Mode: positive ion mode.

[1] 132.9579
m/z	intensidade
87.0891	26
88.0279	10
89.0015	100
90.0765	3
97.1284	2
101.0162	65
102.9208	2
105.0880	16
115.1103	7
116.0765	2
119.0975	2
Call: Likely inorganic or metal-containing ion. A better scan would help confirm this. Estimated probability 0.62. Eluted at 8.6 min.

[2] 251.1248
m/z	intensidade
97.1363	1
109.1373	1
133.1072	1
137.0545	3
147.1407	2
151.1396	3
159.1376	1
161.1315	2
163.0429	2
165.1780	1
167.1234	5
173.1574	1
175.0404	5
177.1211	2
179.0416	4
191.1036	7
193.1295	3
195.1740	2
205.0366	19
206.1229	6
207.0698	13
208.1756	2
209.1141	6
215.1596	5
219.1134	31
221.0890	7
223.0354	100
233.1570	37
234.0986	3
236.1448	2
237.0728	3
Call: Best ion formula, uncertain: C12H20NaO4+. This ion alone may not settle the call. Much of the strong signal is not assigned to this ion. Eluted at 8.6 min.

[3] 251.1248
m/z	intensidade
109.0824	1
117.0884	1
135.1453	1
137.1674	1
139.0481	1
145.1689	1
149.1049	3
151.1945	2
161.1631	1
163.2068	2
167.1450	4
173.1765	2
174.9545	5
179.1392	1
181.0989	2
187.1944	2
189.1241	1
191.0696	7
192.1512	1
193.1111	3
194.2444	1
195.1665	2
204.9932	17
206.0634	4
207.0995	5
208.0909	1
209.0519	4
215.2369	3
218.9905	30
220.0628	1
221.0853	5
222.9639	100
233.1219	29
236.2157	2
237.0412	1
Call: Ion formula C12H20NaO4+; adduct and structure open. This ion alone may not settle the call. Much of the strong signal is not assigned to this ion. Eluted at 8.7 min.

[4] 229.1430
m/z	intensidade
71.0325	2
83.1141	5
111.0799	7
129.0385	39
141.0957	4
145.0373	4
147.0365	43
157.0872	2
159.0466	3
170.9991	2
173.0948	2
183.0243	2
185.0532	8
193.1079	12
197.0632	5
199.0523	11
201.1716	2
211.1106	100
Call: Best ion formula, uncertain: C12H21O4+. A better scan would help confirm this. Much of the strong signal is not assigned to this ion. Eluted at 8.6 min.

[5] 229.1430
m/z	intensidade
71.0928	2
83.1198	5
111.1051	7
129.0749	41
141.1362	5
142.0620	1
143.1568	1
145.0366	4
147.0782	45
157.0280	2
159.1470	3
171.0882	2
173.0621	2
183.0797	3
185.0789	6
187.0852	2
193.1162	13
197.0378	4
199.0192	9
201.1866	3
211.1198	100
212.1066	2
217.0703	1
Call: Ion formula C12H21O4+; adduct and structure open. A better scan would help confirm this. Much of the strong signal is not assigned to this ion. Eluted at 8.6 min.

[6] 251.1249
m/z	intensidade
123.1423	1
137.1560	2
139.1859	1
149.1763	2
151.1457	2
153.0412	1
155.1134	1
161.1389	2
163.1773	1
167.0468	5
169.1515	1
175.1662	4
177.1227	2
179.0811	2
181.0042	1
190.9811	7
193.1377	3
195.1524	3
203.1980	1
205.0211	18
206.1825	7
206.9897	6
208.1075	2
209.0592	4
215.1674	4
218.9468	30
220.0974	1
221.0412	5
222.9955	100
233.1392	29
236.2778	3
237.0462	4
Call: Best ion formula, uncertain: C12H20NaO4+. This ion alone may not settle the call. Much of the strong signal is not assigned to this ion. Eluted at 8.6 min.

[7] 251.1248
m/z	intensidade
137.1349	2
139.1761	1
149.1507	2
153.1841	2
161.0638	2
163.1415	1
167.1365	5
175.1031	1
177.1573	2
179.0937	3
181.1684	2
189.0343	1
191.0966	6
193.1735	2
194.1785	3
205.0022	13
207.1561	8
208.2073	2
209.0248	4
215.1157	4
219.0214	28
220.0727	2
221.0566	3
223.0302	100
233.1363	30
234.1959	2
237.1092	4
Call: Best ion formula, uncertain: C12H20NaO4+. This ion alone may not settle the call. Much of the strong signal is not assigned to this ion. Eluted at 8.6 min.

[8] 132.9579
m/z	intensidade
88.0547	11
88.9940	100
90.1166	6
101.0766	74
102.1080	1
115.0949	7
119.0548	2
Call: Likely inorganic or metal-containing ion. A better scan would help confirm this. Estimated probability 0.67. Eluted at 8.6 min.

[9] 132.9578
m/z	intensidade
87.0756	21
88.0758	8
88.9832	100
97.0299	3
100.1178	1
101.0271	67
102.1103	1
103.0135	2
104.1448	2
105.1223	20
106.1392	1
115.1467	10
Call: Likely inorganic or metal-containing ion. A better scan would help confirm this. Estimated probability 0.60. Eluted at 8.6 min.

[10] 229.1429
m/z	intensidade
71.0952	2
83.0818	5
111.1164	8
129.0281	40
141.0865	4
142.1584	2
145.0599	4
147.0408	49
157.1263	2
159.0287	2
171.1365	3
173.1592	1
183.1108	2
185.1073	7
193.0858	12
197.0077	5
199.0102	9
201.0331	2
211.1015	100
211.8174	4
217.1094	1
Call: Best ion formula, uncertain: C12H21O4+. A better scan would help confirm this. Much of the strong signal is not assigned to this ion. Eluted at 8.6 min.

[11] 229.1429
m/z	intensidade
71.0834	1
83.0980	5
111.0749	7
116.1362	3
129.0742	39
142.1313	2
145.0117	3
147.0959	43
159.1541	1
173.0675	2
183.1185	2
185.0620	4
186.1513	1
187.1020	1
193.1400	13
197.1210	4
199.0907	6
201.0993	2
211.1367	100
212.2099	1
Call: Best ion formula, uncertain: C12H21O4+. A better scan would help confirm this. Much of the strong signal is not assigned to this ion. Eluted at 8.7 min.

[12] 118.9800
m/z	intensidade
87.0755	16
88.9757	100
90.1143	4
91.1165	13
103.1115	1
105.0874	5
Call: Likely inorganic or metal-containing ion. A better scan would help confirm this. Estimated probability 0.78. Eluted at 8.7 min.

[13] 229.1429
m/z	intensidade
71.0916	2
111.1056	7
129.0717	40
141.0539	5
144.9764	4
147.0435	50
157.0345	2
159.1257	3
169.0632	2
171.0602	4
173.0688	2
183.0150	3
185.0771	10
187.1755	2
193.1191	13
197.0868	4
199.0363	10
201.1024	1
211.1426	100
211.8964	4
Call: Best ion formula, uncertain: C12H21O4+. A better scan would help confirm this. Much of the strong signal is not assigned to this ion. Eluted at 8.6 min.

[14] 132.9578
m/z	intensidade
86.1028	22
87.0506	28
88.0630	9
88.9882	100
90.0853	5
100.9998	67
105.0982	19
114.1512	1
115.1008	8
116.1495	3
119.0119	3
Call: Likely inorganic or metal-containing ion. A better scan would help confirm this. Estimated probability 0.68. Eluted at 8.6 min.

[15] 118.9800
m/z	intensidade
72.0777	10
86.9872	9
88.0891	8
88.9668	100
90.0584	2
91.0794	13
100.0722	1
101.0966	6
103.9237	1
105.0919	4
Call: Likely inorganic or metal-containing ion. A better scan would help confirm this. Estimated probability 0.78. Eluted at 8.6 min.

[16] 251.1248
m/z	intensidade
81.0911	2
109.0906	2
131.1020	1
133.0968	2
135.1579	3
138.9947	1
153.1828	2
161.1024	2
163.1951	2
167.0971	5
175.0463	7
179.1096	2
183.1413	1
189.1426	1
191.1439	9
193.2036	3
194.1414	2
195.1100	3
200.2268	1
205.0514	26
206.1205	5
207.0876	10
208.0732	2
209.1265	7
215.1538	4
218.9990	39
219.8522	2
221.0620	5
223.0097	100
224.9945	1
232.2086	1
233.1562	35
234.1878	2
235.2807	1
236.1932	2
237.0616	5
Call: Best ion formula, uncertain: C12H20NaO4+. This ion alone may not settle the call. Much of the strong signal is not assigned to this ion. Eluted at 8.6 min.

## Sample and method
Source: Homo sapiens
Mass spectrometer: LTQ Orbitrap Velos (Thermo Scientific)
Preparation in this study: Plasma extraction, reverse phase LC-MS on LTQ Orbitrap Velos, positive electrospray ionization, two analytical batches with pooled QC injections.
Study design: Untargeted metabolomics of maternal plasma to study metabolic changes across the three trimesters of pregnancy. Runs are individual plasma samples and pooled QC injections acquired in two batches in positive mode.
Run details: material: maternal plasma
Project: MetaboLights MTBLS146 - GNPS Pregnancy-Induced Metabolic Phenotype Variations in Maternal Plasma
